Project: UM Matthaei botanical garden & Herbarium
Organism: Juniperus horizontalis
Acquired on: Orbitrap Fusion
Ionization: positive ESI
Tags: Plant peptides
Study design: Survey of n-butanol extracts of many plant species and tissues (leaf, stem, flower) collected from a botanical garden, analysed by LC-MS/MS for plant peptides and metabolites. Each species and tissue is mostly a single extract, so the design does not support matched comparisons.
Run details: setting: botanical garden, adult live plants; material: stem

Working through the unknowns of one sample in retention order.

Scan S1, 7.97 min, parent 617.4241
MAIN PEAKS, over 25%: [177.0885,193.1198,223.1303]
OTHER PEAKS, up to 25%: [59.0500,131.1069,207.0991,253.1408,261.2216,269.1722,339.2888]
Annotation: By mass alone: 131.1069 C7H15O2+, 59.0500 C3H7O+. Formula: undetermined. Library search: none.

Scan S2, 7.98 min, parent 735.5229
MAIN PEAKS, over 25%: [177.0885,193.1198,223.1304]
OTHER PEAKS, up to 25%: [59.0500 [C3H7O+],131.1069 [C7H15O2+],207.0991,209.1509,239.1617 [C12H24NaO3+],253.1408,269.1721 [C13H26NaO4+]]
Annotation: Tentative composition C37H76NaO12+. This ion alone may not settle the call. Estimated probability 0.73.

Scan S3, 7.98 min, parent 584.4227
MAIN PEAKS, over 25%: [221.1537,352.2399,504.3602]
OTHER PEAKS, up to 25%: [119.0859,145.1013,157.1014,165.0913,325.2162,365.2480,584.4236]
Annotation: By mass alone: 157.1014 C12H13+, 145.1013 C11H13+, 119.0859 C9H11+. Tentative formulas, best first: C36H59NO3P+, score 0.11. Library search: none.

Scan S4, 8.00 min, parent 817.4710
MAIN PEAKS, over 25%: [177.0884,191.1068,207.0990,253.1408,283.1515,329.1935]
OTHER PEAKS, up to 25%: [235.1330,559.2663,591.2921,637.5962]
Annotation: Composition C40H74KO14+; not identified further. This ion alone may not settle the call. Some main peaks are unassigned, so the spectrum may be mixed.

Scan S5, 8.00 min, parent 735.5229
MAIN PEAKS, over 25%: [177.0885,193.1199,223.1304]
OTHER PEAKS, up to 25%: [59.0500,131.1070 [C7H15O2+],207.0992,239.1614 [C12H24NaO3+],253.1410,267.1565,269.1723 [C13H26NaO4+]]
Annotation: Tentative composition C37H76NaO12+. This ion alone may not settle the call. Estimated probability 0.73.

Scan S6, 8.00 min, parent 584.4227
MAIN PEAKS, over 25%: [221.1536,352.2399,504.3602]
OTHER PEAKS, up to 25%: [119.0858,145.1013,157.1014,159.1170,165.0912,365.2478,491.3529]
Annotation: By mass alone: 159.1170 C12H15+, 157.1014 C12H13+, 145.1013 C11H13+, 119.0858 C9H11+. Tentative formulas, best first: C36H59NO3P+, score 0.11. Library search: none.

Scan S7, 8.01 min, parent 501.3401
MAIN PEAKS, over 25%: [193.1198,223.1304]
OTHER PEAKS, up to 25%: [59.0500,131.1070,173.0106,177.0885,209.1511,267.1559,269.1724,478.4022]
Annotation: Tentative formulas, best first: C25H50NaO8+, score 0.46. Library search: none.

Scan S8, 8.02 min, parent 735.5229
MAIN PEAKS, over 25%: [177.0885,193.1198,223.1304]
OTHER PEAKS, up to 25%: [59.0500,131.1070 [C7H15O2+],207.0992,209.1508,239.1615 [C12H24NaO3+],253.1409,269.1721 [C13H26NaO4+]]
Annotation: Tentative composition C37H76NaO12+. This ion alone may not settle the call. Estimated probability 0.68.

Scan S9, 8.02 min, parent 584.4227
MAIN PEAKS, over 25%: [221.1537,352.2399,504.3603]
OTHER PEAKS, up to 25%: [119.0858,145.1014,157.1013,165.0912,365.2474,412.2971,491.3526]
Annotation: By mass alone: 157.1013 C12H13+, 145.1014 C11H13+, 119.0858 C9H11+. Tentative formulas, best first: C36H59NO3P+, score 0.10. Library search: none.

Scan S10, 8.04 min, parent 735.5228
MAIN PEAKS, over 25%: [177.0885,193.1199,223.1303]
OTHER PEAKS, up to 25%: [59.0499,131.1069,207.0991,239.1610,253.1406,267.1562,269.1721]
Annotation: By mass alone: 131.1069 C7H15O2+. Tentative formulas, best first: C37H76NaO12+, score 0.24. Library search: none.

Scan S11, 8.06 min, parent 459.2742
MAIN PEAKS, over 25%: [191.1068 [C12H15O2+ (*C(C)(C)c1ccc(OCC2CO2)cc1)]]
OTHER PEAKS, up to 25%: [135.0806 [C9H11O+],173.0963 [C12H13O+],235.1331,253.1443,309.2062 [C18H29O4+ (*C(C)(C)c1ccc(OCC(O)COCCOCCCC)cc1)],323.1640]
Annotation: Likely CCCCOCCOCC(O)COc1ccc(C(C)(C)c2ccc(OCC3CO3)cc2)cc1 (C27H38O6, [M+H]+). Estimated probability 0.70.
Structure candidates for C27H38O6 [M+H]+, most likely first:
  CCCCOCCOCC(O)COc1ccc(C(C)(C)c2ccc(OCC3CO3)cc2)cc1, p=70%
  something else, p=30%

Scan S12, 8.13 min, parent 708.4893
MAIN PEAKS, over 25%: [57.0708 [C4H9+],89.0603 [C4H9O2+],133.0862 [C6H13O3+],177.1124 [C8H17O4+],233.1901 [C16H25O+],277.2166 [C18H29O2+]]
OTHER PEAKS, up to 25%: [87.0447 [C4H7O2+],121.0652 [C8H9O+],165.0907 [C10H13O2+],708.4932 [precursor]]
Annotation: [M+NH4]+ of C36H66O12; best candidate, uncertain: Octoxynol-11, CC(C)(C)CC(C)(C)c1ccc(OCCOCCOCCOCCOCCOCCOCCOCCOCCOCCOCCO)cc1. Likely class: Benzene and substituted derivatives. Estimated probability 0.64.
Structure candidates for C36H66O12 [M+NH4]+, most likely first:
  Octoxynol-11, CC(C)(C)CC(C)(C)c1ccc(OCCOCCOCCOCCOCCOCCOCCOCCOCCOCCOCCO)cc1, p=64%
  CCCCCCCCc1ccc(OCCOCCOCCOCCOCCOCCOCCOCCOCCOCCOCCO)cc1, p=3%
  something else, p=33%

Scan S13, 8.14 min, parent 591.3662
MAIN PEAKS, over 25%: [591.3660 [precursor]]
OTHER PEAKS, up to 25%: [81.0705 [C6H9+],95.0859 [C7H11+],109.1014 [C8H13+],177.0880 [C9H14NaO2+],261.2207 [C18H29O+],313.2740 [C19H37O3+],335.2597 [C21H35O3+],399.1789,573.3565 [C35H50NaO5+]]
Annotation: Ion C35H52NaO6+, likely [M+Na]+ of C35H52O6; structure open. This ion alone may not settle the call. Estimated probability 0.80.

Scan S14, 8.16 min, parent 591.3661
MAIN PEAKS, over 25%: [591.3662 [precursor]]
OTHER PEAKS, up to 25%: [95.0858 [C7H11+],177.0882 [C9H14NaO2+],207.0990 [C10H16NaO3+],223.1301 [C11H20NaO3+],261.2205,313.2737 [C19H37O3+],335.2587 [C21H35O3+],399.1784 [C21H28NaO6+],573.3567 [C35H50NaO5+]]
Annotation: Ion C35H52NaO6+, likely [M+Na]+ of C35H52O6; structure open. Likely class: Prenol lipids. This ion alone may not settle the call. Estimated probability 0.87.

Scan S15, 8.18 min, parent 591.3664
MAIN PEAKS, over 25%: [591.3659 [precursor]]
OTHER PEAKS, up to 25%: [177.0887 [C9H14NaO2+],193.1194 [C10H18NaO2+],207.0988 [C10H16NaO3+],223.1311 [C11H20NaO3+],253.1409 [C12H22NaO4+],261.2217 [C18H29O+],313.2738 [C19H37O3+],335.2587 [C21H35O3+],573.3548 [C35H50NaO5+]]
Annotation: Ion C35H52NaO6+, likely [M+Na]+ of C35H52O6; structure open. This ion alone may not settle the call. Estimated probability 0.87.

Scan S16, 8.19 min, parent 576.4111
MAIN PEAKS, over 25%: [57.0708 [C4H9+],89.0603 [C4H9O2+],133.0862 [C6H13O3+],165.0911 [C10H13O2+],177.1126 [C8H17O4+],277.2164 [C18H29O2+],559.3864 [C30H55O9+]]
OTHER PEAKS, up to 25%: [233.1902 [C16H25O+],447.2594 [C22H39O9+],576.4111 [precursor]]
Annotation: [M+NH4]+ of C30H54O9; best candidate, uncertain: Anapoe-X-114, CC(C)(C)CC(C)(C)c1ccc(OCCOCCOCCOCCOCCOCCOCCOCCO)cc1. Estimated probability 0.54.
Structure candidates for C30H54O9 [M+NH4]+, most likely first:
  Anapoe-X-114, CC(C)(C)CC(C)(C)c1ccc(OCCOCCOCCOCCOCCOCCOCCOCCO)cc1, p=54%
  CCCCCCCCc1ccc(OCCOCCOCCOCCOCCOCCOCCOCCO)cc1, p=11%
  something else, p=35%

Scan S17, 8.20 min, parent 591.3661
MAIN PEAKS, over 25%: [177.0885 [C9H14NaO2+],313.2738 [C19H37O3+],591.3662 [precursor]]
OTHER PEAKS, up to 25%: [163.0734 [C8H12NaO2+],207.0990 [C10H16NaO3+],223.1308 [C11H20NaO3+],253.1406 [C12H22NaO4+],261.2217 [C18H29O+],335.2584 [C21H35O3+],573.3541 [C35H50NaO5+]]
Annotation: Ion C35H52NaO6+, likely [M+Na]+ of C35H52O6; structure open. This ion alone may not settle the call. Estimated probability 0.83.

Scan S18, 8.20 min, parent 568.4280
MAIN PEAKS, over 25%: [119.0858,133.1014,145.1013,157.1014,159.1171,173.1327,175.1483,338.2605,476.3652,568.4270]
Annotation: By mass alone: 173.1327 C13H17+, 159.1171 C12H15+, 157.1014 C12H13+, 145.1013 C11H13+, 133.1014 C10H13+, 119.0858 C9H11+. Tentative formulas, best first: C36H59NO2P+, score 0.13. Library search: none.

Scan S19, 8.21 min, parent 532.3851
MAIN PEAKS, over 25%: [57.0708 [C4H9+ (*C(C)(C)C)],89.0603,133.0862,165.0915 [C10H13O2+],177.1124,233.1905 [C16H25O+ (*CCOc1ccc(C(C)(C)CC(C)(C)C)cc1)],277.2163 [C18H29O2+ (*CCOCCOc1ccc(C(C)(C)CC(C)(C)C)cc1)],403.2336 [C20H35O8+ (*c1ccc(OCCOCCOCCOCCOCCOCCOCCO)cc1)],515.3593 [C28H51O8+]]
OTHER PEAKS, up to 25%: [209.1176 [C12H17O3+]]
Annotation: Likely CC(C)(C)CC(C)(C)c1ccc(OCCOCCOCCOCCOCCOCCOCCO)cc1 (C28H50O8, [M+NH4]+). Estimated probability 0.78.
Structure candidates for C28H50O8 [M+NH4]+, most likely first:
  CC(C)(C)CC(C)(C)c1ccc(OCCOCCOCCOCCOCCOCCOCCO)cc1, p=78%
  something else, p=22%

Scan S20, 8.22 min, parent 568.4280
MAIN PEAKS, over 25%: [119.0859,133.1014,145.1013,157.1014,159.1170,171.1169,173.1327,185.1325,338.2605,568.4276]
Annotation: By mass alone: 173.1327 C13H17+, 171.1169 C13H15+, 159.1170 C12H15+, 157.1014 C12H13+, 145.1013 C11H13+, 133.1014 C10H13+, 119.0859 C9H11+. Tentative formulas, best first: C36H59NO2P+, score 0.14. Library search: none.

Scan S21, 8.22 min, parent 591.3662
MAIN PEAKS, over 25%: [177.0885 [C9H14NaO2+],313.2736 [C19H37O3+],591.3652 [precursor]]
OTHER PEAKS, up to 25%: [163.0727 [C8H12NaO2+],207.0993 [C10H16NaO3+],223.1304 [C11H20NaO3+],253.1398,261.2216 [C18H29O+],335.2578,573.3545 [C35H50NaO5+]]
Annotation: Ion C35H52NaO6+, likely [M+Na]+ of C35H52O6; structure open. This ion alone may not settle the call. Estimated probability 0.82.

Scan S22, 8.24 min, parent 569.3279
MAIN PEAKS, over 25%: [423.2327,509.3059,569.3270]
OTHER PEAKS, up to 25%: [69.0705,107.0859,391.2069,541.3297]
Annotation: Neutral losses: C2H4O2 to 509.3059. Tentative formulas, best first: C37H45O5+, score 0.17. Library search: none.

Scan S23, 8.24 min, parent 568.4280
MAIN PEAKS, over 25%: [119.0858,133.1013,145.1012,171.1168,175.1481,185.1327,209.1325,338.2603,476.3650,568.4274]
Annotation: By mass alone: 171.1168 C13H15+, 145.1012 C11H13+, 133.1013 C10H13+, 119.0858 C9H11+. Tentative formulas, best first: C36H59NO2P+, score 0.14. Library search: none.

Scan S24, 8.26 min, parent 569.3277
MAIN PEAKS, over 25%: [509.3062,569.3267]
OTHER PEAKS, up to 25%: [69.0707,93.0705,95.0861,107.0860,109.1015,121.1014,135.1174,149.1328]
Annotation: Neutral losses: C2H4O2 to 509.3062. By mass alone: 149.1328 C11H17+, 135.1174 C10H15+, 121.1014 C9H13+, 109.1015 C8H13+, 107.0860 C8H11+, 95.0861 C7H11+, 93.0705 C7H9+, 69.0707 C5H9+. Tentative formulas, best first: C25H49N2O12+, score 0.22; C37H45O5+, score 0.09. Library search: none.

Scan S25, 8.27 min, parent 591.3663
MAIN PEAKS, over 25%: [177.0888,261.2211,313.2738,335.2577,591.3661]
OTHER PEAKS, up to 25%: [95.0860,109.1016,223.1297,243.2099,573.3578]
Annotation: Neutral losses: H2O to 573.3578. By mass alone: 109.1016 C8H13+, 95.0860 C7H11+. Tentative formulas, best first: C35H52NaO6+, score 0.49. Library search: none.

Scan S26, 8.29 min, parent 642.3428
MAIN PEAKS, over 25%: [135.0807 [C9H11O+],191.1069 [C12H15O2+ (*C(C)(C)c1ccc(OCC2CO2)cc1)]]
OTHER PEAKS, up to 25%: [133.0650 [C9H9O+],147.0805 [C10H11O+],159.0803 [C11H11O+],161.0960 [C11H13O+],173.0965 [C12H13O+],325.1802 [C21H25O3+],419.2219 [C27H31O4+],475.2496 [C30H35O5+]]
Annotation: Likely CC(C)(c1ccc(OCC(O)COc2ccc(C(C)(C)c3ccc(OCC4CO4)cc3)cc2)cc1)c1ccc(OCC2CO2)cc1 (C39H44O7, [M+NH4]+). Estimated probability 0.70.
Structure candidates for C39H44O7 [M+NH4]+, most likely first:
  CC(C)(c1ccc(OCC(O)COc2ccc(C(C)(C)c3ccc(OCC4CO4)cc3)cc2)cc1)c1ccc(OCC2CO2)cc1, p=70%
  something else, p=30%

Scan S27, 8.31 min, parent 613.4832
MAIN PEAKS, over 25%: [335.2582 [C21H35O3+],465.2805,613.4833 [precursor]]
OTHER PEAKS, up to 25%: [81.0706 [C6H9+],95.0861 [C7H11+],109.1016 [C8H13+],261.2215 [C18H29O+],337.2739 [C21H37O3+],349.1963,595.4733 [C39H63O4+]]
Annotation: Composition C39H65O5+; not identified further. Likely class: Glycerolipids. Estimated probability 1.00.

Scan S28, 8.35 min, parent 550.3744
MAIN PEAKS, over 25%: [135.0806 [C9H11O+],265.1799 [C16H25O3+]]
OTHER PEAKS, up to 25%: [75.0448,131.1069 [C7H15O2+],173.0963 [C12H13O+],175.1119,191.1067,209.1174,253.1437 [C14H21O4+],309.2063 [C18H29O4+]]
Annotation: [M+NH4]+ of C31H48O7; best candidate, uncertain: CCCCOCCOCC(O)COc1ccc(C(C)(C)c2ccc(OCC(O)COCCCC)cc2)cc1. Estimated probability 0.65.
Structure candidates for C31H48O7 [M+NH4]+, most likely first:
  CCCCOCCOCC(O)COc1ccc(C(C)(C)c2ccc(OCC(O)COCCCC)cc2)cc1, p=65%
  CC(C)COCCOCC(O)COc1ccc(C(C)(C)c2ccc(OCC(O)COCC(C)C)cc2)cc1 (in silico), p=3%
  something else, p=32%

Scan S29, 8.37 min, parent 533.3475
MAIN PEAKS, over 25%: [135.0806 [C9H11O+],265.1800 [C16H25O3+ (*C(C)(C)c1ccc(OCC(O)COCCCC)cc1)]]
OTHER PEAKS, up to 25%: [75.0447 [C3H7O2+],131.1069 [C7H15O2+],173.0963 [C12H13O+],175.1120 [C12H15O+],191.1069,209.1172,253.1440 [C14H21O4+],309.2062 [C18H29O4+ (*C(C)(C)c1ccc(OCC(O)COCCOCCCC)cc1)]]
Annotation: Likely CCCCOCCOCC(O)COc1ccc(C(C)(C)c2ccc(OCC(O)COCCCC)cc2)cc1 (C31H48O7, [M+H]+). Likely class: Benzene and substituted derivatives. Estimated probability 0.74.
Structure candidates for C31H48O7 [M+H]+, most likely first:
  CCCCOCCOCC(O)COc1ccc(C(C)(C)c2ccc(OCC(O)COCCCC)cc2)cc1, p=74%
  something else, p=26%

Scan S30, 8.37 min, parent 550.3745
MAIN PEAKS, over 25%: [135.0807 [C9H11O+],265.1799 [C16H25O3+]]
OTHER PEAKS, up to 25%: [131.1068,173.0962 [C12H13O+],175.1119,191.1071,209.1163,235.1336,253.1425,309.2072 [C18H29O4+]]
Annotation: [M+NH4]+ of C31H48O7; best candidate, uncertain: CCCCOCCOCC(O)COc1ccc(C(C)(C)c2ccc(OCC(O)COCCCC)cc2)cc1. Estimated probability 0.65.
Structure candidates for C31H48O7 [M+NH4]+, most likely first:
  CCCCOCCOCC(O)COc1ccc(C(C)(C)c2ccc(OCC(O)COCCCC)cc2)cc1, p=65%
  CC(C)COCCOCC(O)COc1ccc(C(C)(C)c2ccc(OCC(O)COCC(C)C)cc2)cc1 (in silico), p=3%
  something else, p=32%

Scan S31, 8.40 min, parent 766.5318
MAIN PEAKS, over 25%: [71.0863 [C5H11+],87.0447 [C4H7O2+],89.0603 [C4H9O2+],133.0862 [C6H13O3+],247.2059 [C17H27O+],291.2320 [C19H31O2+]]
OTHER PEAKS, up to 25%: [57.0708 [C4H9+],85.1018 [C6H13+],131.0705 [C6H11O3+],177.1124 [C8H17O4+]]
Annotation: [M+NH4]+ of C39H72O13; a weak lead is CCCCCCCCCc1ccc(OCCOCCOCCOCCOCCOCCOCCOCCOCCOCCOCCOCCO)cc1 or something close to it. Estimated probability 0.52.
Structure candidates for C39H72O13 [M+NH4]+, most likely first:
  CCCCCCCCCc1ccc(OCCOCCOCCOCCOCCOCCOCCOCCOCCOCCOCCOCCO)cc1, p=33%
  CCCCCCC(C)(C)c1ccc(OCCOCCOCCOCCOCCOCCOCCOCCOCCOCCOCCOCCO)cc1, p=4%
  something else, p=63%

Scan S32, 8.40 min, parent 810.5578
MAIN PEAKS, over 25%: [71.0863 [C5H11+],87.0447 [C4H7O2+],89.0603 [C4H9O2+],133.0861 [C6H13O3+],177.1124 [C8H17O4+],291.2320 [C19H31O2+]]
OTHER PEAKS, up to 25%: [57.0707 [C4H9+],85.1018 [C6H13+],131.0705 [C6H11O3+],247.2057 [C17H27O+]]
Annotation: [M+NH4]+ of C41H76O14; a weak lead is CCCCCCCCCc1ccc(OCCOCCOCCOCCOCCOCCOCCOCCOCCOCCOCCOCCOCCO)cc1 or something close to it. Estimated probability 0.52.
Structure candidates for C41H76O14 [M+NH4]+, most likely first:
  CCCCCCCCCc1ccc(OCCOCCOCCOCCOCCOCCOCCOCCOCCOCCOCCOCCOCCO)cc1, p=23%
  CCCCCCC(C)(C)c1ccc(OCCOCCOCCOCCOCCOCCOCCOCCOCCOCCOCCOCCOCCO)cc1, p=5%
  CCC(C)CCC(CC)c1ccc(OCCOCCOCCOCCOCCOCCOCCOCCOCCOCCOCCOCCOCCO)cc1, p=5%
  CCCCCC(C)(CC)c1ccc(OCCOCCOCCOCCOCCOCCOCCOCCOCCOCCOCCOCCOCCO)cc1, p=3%
  something else, p=64%

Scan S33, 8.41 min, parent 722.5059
MAIN PEAKS, over 25%: [71.0863 [C5H11+],89.0603 [C4H9O2+],133.0861 [C6H13O3+],177.1122 [C8H17O4+],247.2058 [C17H27O+],291.2319 [C19H31O2+]]
OTHER PEAKS, up to 25%: [57.0708 [C4H9+],85.1018 [C6H13+],87.0446 [C4H7O2+],131.0706 [C6H11O3+]]
Annotation: [M+NH4]+ of C37H68O12; a weak lead is CCCCCCCCCc1ccc(OCCOCCOCCOCCOCCOCCOCCOCCOCCOCCOCCO)cc1 or something close to it. Estimated probability 0.53.
Structure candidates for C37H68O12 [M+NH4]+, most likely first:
  CCCCCCCCCc1ccc(OCCOCCOCCOCCOCCOCCOCCOCCOCCOCCOCCO)cc1, p=37%
  CCCCCCC(C)(C)c1ccc(OCCOCCOCCOCCOCCOCCOCCOCCOCCOCCOCCO)cc1, p=11%
  CCC(C)CCC(CC)c1ccc(OCCOCCOCCOCCOCCOCCOCCOCCOCCOCCOCCO)cc1, p=6%
  something else, p=46%

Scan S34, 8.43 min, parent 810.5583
MAIN PEAKS, over 25%: [71.0863 [C5H11+],87.0447 [C4H7O2+],89.0603 [C4H9O2+],133.0862 [C6H13O3+],177.1123 [C8H17O4+],291.2320 [C19H31O2+]]
OTHER PEAKS, up to 25%: [57.0707 [C4H9+],85.1018 [C6H13+],131.0705 [C6H11O3+],247.2059 [C17H27O+]]
Annotation: [M+NH4]+ of C41H76O14; a weak lead is CCCCCCCCCc1ccc(OCCOCCOCCOCCOCCOCCOCCOCCOCCOCCOCCOCCOCCO)cc1 or something close to it. Estimated probability 0.52.
Structure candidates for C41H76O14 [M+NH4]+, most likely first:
  CCCCCCCCCc1ccc(OCCOCCOCCOCCOCCOCCOCCOCCOCCOCCOCCOCCOCCO)cc1, p=23%
  CCCCCCC(C)(C)c1ccc(OCCOCCOCCOCCOCCOCCOCCOCCOCCOCCOCCOCCOCCO)cc1, p=5%
  CCC(C)CCC(CC)c1ccc(OCCOCCOCCOCCOCCOCCOCCOCCOCCOCCOCCOCCOCCO)cc1, p=5%
  CCCCCC(C)(CC)c1ccc(OCCOCCOCCOCCOCCOCCOCCOCCOCCOCCOCCOCCOCCO)cc1, p=3%
  something else, p=64%
